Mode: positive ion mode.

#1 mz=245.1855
86.096 100 = C5H12N+
199.086 14
200.106 13
186.091 12
227.117 12
158.096 8
125.071 8 = C6H9N2O+
197.128 7 = C10H17N2O2+ (C2H8O lost)
227.082 7
120.081 7 = C8H10N+
131.049 7 = C9H7O+
228.136 6
96.044 6 = C5H6NO+
227.153 6
214.121 6
184.112 5
228.100 5
203.117 5
What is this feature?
Likely formula C12H24N2O3 ([M+H]+, ion C12H25N2O3+). Likely class: Carboxylic acids and derivatives. This scan alone may not settle the call. Retention 2.4 min.

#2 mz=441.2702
282.181 100 = C14H24N3O3+
183.113 97 = C9H15N2O2+
86.096 41 = C5H12N+
115.050 37 = C4H7N2O2+
211.108 27 = C10H15N2O3+
310.178 26
211.144 17 = C11H19N2O2+
120.081 7 = C8H10N+
90.977 5
346.878 4
84.081 4
143.081 4
121.045 3
115.086 3
What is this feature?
Ion formula probably C21H37N4O6+. Retention 3.5 min.

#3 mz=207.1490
207.149 100 = C12H19N2O+ (precursor)
165.102 6 = C9H13N2O+ (C3H6 lost)
190.159 5
179.154 4 = C11H19N2+ (CO lost)
164.094 4 = C9H12N2O+•
148.112 3 = C10H14N+ (C2H5NO lost)
179.117 3 = C10H15N2O+ (C2H4 lost)
189.102 3
151.087 3 = C8H11N2O+ (C4H8 lost)
164.143 2 = C11H18N+ (HNCO lost)
134.096 2 = C9H12N+ (C3H7NO lost)
96.081 2 = C6H10N+
136.076 2 = C8H10NO+ (C4H9N lost)
108.081 2 = C7H10N+ (C5H9NO lost)
190.122 2 = C12H16NO+ (NH3 lost)
120.081 2 = C8H10N+ (C4H9NO lost)
162.128 2 = C11H16N+ (CH3NO lost)
110.060 2 = C6H8NO+ (C6H11N lost)
Annotation?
Likely formula C12H18N2O ([M+H]+, ion C12H19N2O+). Retention 2.7 min.

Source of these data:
Species: Homo sapiens
MS platform: Q Exactive
Sample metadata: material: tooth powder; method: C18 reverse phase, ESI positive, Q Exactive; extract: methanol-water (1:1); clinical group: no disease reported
Data set: phase2 1000 teeth
MassIVE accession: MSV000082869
